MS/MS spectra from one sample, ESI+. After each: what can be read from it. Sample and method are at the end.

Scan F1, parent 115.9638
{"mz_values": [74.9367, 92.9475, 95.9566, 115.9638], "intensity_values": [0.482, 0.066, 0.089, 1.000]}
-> Reads as inorganic or metal-containing ion. This scan alone may not settle the call. Observed at 745 s.

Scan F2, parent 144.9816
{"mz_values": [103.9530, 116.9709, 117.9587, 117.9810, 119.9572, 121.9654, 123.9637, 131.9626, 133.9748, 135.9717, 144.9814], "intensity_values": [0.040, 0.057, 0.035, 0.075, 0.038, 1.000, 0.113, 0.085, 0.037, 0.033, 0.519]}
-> Reads as inorganic or metal-containing ion. Observed at 747 s.

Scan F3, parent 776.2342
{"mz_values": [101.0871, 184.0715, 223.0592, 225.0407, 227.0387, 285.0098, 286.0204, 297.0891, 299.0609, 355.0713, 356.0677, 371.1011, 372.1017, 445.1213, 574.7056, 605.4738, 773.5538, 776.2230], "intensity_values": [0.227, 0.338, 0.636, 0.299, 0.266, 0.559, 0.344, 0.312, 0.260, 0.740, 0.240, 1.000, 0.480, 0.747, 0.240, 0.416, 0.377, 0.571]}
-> Reads as siloxane background ion. This scan alone may not settle the call. Observed at 757 s.

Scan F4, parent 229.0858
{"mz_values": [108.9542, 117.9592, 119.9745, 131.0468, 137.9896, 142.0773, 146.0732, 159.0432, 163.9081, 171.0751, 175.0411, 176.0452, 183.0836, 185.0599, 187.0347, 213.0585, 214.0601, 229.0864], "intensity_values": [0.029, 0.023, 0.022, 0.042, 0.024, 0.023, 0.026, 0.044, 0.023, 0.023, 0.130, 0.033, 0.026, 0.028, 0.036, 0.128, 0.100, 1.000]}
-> Best ion formula, uncertain: C14H13O3+. Observed at 694 s.

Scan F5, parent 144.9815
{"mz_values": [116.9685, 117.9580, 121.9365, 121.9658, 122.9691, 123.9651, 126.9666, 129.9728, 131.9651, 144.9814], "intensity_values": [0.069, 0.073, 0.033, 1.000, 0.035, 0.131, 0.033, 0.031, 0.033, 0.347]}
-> Reads as inorganic or metal-containing ion. Observed at 748 s.

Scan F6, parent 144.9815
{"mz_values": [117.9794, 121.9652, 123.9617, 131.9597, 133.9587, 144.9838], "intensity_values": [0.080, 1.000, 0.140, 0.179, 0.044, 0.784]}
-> Reads as inorganic or metal-containing ion. Observed at 717 s.

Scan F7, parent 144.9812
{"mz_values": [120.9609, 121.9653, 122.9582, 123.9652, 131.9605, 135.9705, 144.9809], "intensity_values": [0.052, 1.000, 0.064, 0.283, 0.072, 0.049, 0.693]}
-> Reads as inorganic or metal-containing ion. Observed at 716 s.

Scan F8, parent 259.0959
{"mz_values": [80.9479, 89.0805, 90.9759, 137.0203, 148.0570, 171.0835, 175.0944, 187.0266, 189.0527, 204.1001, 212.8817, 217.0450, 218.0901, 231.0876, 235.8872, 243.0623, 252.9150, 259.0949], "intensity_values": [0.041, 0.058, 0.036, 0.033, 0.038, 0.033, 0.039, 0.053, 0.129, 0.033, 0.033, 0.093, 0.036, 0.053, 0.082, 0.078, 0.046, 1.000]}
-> Composition C15H15O4+; not identified further. This scan alone may not settle the call. Observed at 725 s.

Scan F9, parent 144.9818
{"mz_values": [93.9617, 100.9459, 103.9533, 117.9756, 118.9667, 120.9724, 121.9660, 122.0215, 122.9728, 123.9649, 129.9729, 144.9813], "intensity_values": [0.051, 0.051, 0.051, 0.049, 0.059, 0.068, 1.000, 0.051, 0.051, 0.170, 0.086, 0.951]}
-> Reads as inorganic or metal-containing ion. Observed at 714 s.

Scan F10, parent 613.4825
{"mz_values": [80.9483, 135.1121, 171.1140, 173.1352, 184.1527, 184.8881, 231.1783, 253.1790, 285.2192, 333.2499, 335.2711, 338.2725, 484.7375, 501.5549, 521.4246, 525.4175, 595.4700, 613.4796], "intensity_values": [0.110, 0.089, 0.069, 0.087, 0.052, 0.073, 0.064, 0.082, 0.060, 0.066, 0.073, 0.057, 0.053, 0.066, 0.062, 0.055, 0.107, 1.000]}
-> Composition C39H65O5+; not identified further. This scan alone may not settle the call. Observed at 727 s.

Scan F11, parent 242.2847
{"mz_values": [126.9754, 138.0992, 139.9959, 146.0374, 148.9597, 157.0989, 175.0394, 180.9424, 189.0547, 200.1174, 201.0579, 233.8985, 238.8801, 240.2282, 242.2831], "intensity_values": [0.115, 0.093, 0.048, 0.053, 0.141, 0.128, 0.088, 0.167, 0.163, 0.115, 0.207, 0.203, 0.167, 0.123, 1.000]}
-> Best ion formula, uncertain: C16H36N+. Some main peaks are unassigned, so the spectrum may be mixed. Observed at 729 s.

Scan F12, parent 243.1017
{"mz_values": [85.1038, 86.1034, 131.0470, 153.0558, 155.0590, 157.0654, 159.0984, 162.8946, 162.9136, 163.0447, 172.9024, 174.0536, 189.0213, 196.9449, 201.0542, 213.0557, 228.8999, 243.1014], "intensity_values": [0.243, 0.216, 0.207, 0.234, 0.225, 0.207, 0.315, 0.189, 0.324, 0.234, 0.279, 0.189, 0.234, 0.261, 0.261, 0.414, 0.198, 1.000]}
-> Best ion formula, uncertain: C15H15O3+. Observed at 706 s.

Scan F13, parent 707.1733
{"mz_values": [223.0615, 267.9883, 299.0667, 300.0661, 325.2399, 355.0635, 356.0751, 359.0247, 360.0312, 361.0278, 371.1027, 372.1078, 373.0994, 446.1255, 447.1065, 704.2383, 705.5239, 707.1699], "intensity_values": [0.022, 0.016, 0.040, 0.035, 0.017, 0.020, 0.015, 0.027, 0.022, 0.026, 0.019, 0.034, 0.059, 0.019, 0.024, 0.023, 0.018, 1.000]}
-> Formula candidates: C22H35N4O22+ (87% of fragment height). Observed at 714 s.

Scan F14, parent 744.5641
{"mz_values": [148.9986, 184.0760, 195.0026, 294.3154, 323.1487, 324.3239, 532.5177, 550.5198, 551.5463, 568.5270, 569.5303, 571.4687, 574.5138, 575.5192, 576.5004, 619.4767, 726.5497, 744.5592], "intensity_values": [0.088, 0.130, 0.161, 0.130, 0.119, 0.282, 0.127, 1.000, 0.285, 0.625, 0.226, 0.113, 0.088, 0.164, 0.136, 0.206, 0.186, 0.664], "annotation": ["", "C12H10NO+", "", "C20H40N+", "C17H23O6+", "C21H42NO+", "", "C35H68NO3+", "", "C35H70NO4+", "", "", "C37H68NO3+", "C34H71O6+", "C36H66NO4+", "C34H67O9+", "C41H76NO9+", "precursor"]}
-> Best ion formula, uncertain: C41H78NO10+. Observed at 711 s.

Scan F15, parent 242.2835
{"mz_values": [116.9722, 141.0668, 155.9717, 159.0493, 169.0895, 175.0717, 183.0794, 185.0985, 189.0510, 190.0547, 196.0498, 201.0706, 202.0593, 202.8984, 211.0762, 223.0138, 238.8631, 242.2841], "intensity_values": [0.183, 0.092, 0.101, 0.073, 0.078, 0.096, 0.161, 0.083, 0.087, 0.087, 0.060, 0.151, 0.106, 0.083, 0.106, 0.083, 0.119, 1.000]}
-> Best ion formula, uncertain: C16H36N+. This scan alone may not settle the call. Observed at 731 s.

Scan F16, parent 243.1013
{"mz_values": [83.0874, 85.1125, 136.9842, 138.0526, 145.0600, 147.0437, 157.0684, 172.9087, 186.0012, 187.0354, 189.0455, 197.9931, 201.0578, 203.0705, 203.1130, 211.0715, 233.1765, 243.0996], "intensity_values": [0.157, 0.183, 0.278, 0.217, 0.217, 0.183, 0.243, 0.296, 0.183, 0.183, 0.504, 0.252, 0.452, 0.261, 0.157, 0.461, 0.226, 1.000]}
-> Best ion formula, uncertain: C15H15O3+. This scan alone may not settle the call. Observed at 711 s.

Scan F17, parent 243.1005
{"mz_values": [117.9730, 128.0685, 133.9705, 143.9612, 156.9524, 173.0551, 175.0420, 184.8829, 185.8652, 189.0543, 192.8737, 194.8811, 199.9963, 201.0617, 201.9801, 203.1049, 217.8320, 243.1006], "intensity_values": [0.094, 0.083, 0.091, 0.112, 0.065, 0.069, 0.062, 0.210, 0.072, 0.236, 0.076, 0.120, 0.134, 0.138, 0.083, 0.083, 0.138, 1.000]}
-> Best ion formula, uncertain: C15H15O3+. This scan alone may not settle the call. Observed at 703 s.

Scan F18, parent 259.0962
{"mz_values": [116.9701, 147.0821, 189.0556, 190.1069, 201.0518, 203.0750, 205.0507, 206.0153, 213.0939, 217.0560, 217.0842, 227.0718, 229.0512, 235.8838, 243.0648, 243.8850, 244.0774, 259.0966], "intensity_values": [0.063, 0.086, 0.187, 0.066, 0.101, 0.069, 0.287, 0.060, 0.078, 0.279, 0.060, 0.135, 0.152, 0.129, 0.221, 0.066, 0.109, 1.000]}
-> Likely formula C15H14O4 ([M+H]+, ion C15H15O4+). Observed at 730 s.

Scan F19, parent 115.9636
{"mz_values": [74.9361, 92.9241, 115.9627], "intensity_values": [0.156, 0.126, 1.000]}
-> Reads as inorganic or metal-containing ion. This scan alone may not settle the call. Observed at 731 s.

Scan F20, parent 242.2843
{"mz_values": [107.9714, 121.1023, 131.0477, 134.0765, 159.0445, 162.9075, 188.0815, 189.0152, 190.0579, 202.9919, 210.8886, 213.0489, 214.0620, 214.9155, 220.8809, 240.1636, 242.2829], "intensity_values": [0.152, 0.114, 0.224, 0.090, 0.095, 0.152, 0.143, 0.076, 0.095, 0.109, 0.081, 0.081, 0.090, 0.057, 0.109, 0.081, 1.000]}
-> Best ion formula, uncertain: C16H36N+. Observed at 714 s.

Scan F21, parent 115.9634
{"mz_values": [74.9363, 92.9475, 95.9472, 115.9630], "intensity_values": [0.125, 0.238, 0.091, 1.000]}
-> Reads as inorganic or metal-containing ion. This scan alone may not settle the call. Observed at 727 s.

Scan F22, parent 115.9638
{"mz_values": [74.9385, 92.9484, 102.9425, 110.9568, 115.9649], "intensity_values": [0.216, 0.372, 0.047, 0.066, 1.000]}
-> Reads as inorganic or metal-containing ion. Observed at 705 s.

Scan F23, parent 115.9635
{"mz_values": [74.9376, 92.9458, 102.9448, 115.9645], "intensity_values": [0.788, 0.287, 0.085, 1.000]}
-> Reads as inorganic or metal-containing ion. This scan alone may not settle the call. Observed at 753 s.

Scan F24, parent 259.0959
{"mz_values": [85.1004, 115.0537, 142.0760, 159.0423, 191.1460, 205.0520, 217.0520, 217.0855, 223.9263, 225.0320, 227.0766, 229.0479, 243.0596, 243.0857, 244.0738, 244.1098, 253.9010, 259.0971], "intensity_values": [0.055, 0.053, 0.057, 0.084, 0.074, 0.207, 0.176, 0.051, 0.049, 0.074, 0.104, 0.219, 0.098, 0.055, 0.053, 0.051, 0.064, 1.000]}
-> Likely formula C15H14O4 ([M+H]+, ion C15H15O4+). Observed at 694 s.

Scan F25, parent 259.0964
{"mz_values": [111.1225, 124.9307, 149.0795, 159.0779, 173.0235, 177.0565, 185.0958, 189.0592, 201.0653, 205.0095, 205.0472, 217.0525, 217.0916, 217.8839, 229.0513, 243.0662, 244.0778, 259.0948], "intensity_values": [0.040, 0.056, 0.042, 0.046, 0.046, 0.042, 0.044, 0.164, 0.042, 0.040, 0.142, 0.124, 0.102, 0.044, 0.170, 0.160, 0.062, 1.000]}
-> Likely formula C15H14O4 ([M+H]+, ion C15H15O4+). Observed at 729 s.

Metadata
Organism or sample type: Citrus sinensis
Mass spectrometer: maXis 4G
Study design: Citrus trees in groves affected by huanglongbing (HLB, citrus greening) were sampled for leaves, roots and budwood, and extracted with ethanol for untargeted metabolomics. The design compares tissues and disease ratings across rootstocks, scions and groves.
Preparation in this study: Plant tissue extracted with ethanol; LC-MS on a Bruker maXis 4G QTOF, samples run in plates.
Run details: genotype: rootstock: Sour Orange; material: Roots; hlb disease rating: 3.5; strain: Parson Brown; health: Sick
Project: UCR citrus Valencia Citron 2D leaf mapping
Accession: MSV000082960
